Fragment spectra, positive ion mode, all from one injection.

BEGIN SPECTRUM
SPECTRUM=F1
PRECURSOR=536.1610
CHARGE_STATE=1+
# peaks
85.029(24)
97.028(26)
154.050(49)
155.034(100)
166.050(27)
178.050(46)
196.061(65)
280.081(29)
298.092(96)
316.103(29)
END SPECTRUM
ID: Fragments with one fitting formula: 154.050 C7H8NO3+, 97.028 C5H5O2+, 85.029 C4H5O2+. Retention 34 s.

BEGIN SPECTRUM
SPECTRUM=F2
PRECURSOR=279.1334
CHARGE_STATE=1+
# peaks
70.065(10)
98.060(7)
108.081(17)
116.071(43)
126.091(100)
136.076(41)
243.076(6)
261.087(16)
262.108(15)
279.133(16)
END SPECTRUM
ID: Tentatively tyrosyl-proline, NC(Cc1ccc(O)cc1)C(=O)N1CCCC1C(=O)O or a related isomer (C14H18N2O4, [M+H]+). A better scan would help confirm this. Retention 32 s.
Annotated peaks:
70.065: C4H8N+
98.060: C5H8NO+
108.081: C7H10N+
116.071: C5H10NO2+
126.091: C7H12NO+
136.076: C8H10NO+
262.108: C14H16NO4+ (loss of NH3)
279.133: C14H19N2O4+ precursor
Candidates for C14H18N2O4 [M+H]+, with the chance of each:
tyrosyl-proline, NC(Cc1ccc(O)cc1)C(=O)N1CCCC1C(=O)O, p=0.59
not listed, p=0.41

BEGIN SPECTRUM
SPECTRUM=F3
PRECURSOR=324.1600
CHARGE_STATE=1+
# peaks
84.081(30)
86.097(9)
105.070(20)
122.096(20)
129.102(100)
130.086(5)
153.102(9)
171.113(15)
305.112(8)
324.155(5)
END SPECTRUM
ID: Fragments with one fitting formula: 171.113 C8H15N2O2+, 153.102 C8H13N2O+, 129.102 C6H13N2O+, 122.096 C8H12N+, 105.070 C8H9+, 86.097 C5H12N+, 84.081 C5H10N+. Often a marker: 84.081 (lysine or pipecolate immonium); isomers are possible. Retention 37 s.

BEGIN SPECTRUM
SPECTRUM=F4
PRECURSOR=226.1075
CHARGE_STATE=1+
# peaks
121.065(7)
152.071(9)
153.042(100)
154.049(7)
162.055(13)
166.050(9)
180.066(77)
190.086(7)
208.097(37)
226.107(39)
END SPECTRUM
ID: Ion formula C11H16NO4+; adduct and structure open. A better scan would help confirm this. Retention 39 s.
Annotated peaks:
121.065: C8H9O+
152.071: C8H10NO2+ (loss of C3H6O2)
153.042: C7H7NO3+•
154.049: C7H8NO3+ (loss of C4H8O)
162.055: C9H8NO2+ (loss of C2H8O2)
166.050: C8H8NO3+ (loss of C3H8O)
180.066: C9H10NO3+ (loss of C2H6O)
190.086: C11H12NO2+ (loss of 2 H2O)
208.097: C11H14NO3+ (loss of H2O)
226.107: C11H16NO4+ precursor

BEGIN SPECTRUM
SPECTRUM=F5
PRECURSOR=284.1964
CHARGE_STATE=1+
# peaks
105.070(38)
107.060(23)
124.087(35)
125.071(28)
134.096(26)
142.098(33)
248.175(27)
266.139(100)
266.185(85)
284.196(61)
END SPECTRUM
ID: C14H26N3O3+; most likely C14H25N3O3 as [M+H]+. No structure assigned. Retention 40 s.
Annotated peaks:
105.070: C8H9+
107.060: C6H7N2+
124.087: C6H10N3+
125.071: C6H9N2O+
134.096: C9H12N+
142.098: C6H12N3O+
248.175: C14H22N3O+ (loss of 2 H2O)
266.185: C14H24N3O2+ (loss of H2O)
284.196: C14H26N3O3+ precursor
Candidates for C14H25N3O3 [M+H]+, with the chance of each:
O=C(CCCCCCCO)NC(CO)Cc1cnc[nH]1 (in silico), p=0.06
CCC(O)CCCCC(=O)NC(CO)Cc1cnc[nH]1 (in silico), p=0.05
not listed, p=0.89

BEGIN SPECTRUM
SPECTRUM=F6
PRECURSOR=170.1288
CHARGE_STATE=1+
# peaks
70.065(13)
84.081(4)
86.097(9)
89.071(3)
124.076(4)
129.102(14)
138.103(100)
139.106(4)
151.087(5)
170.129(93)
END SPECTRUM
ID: Tentative composition C8H16N3O+. Retention 34 s.
Annotated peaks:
70.065: C4H8N+
86.097: C5H12N+ (loss of C3H4N2O)
129.102: C6H13N2O+ (loss of C2H3N)
138.103: C7H12N3+ (loss of CH4O)
170.129: C8H16N3O+ precursor

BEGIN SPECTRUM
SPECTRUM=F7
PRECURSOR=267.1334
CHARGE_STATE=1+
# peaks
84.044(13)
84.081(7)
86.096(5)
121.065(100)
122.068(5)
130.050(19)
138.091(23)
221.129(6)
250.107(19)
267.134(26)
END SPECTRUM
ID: [M+H]+ of C13H18N2O4, probably gamma-glutamyltyramine, NC(CCC(=O)NCCc1ccc(O)cc1)C(=O)O. Class: Carboxylic acids and derivatives. Retention 35 s.
Annotated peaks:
84.044: C4H6NO+
84.081: C5H10N+
86.096: C5H12N+
121.065: C8H9O+ (*CCc1ccc(O)cc1)
130.050: C5H8NO3+ (*C(=O)CCC(N)C(=O)O)
138.091: C8H12NO+ (*NCCc1ccc(O)cc1)
221.129: C12H17N2O2+ (loss of CH2O2)
250.107: C13H16NO4+ (loss of NH3)
267.134: C13H19N2O4+ precursor
Candidates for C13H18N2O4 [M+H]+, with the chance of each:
gamma-glutamyltyramine, NC(CCC(=O)NCCc1ccc(O)cc1)C(=O)O, p=0.71
NC(=O)CCC(NCCc1ccc(O)cc1)C(=O)O, p=0.03
not listed, p=0.26

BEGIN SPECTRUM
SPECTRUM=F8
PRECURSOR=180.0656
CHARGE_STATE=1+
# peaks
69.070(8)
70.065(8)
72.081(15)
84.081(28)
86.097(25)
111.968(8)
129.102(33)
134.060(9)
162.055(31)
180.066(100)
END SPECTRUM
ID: C9H10NO3+; most likely C9H9NO3 as [M+H]+. No structure assigned. Retention 36 s.

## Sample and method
Source: Homo sapiens
Instrument: Q Exactive
Preparation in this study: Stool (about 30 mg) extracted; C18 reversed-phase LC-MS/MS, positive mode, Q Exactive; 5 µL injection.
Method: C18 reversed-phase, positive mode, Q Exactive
Material: feces
Clinical group: inflammatory bowel disease
Title: SEED - Hyperbaric
Tags: stool
MassIVE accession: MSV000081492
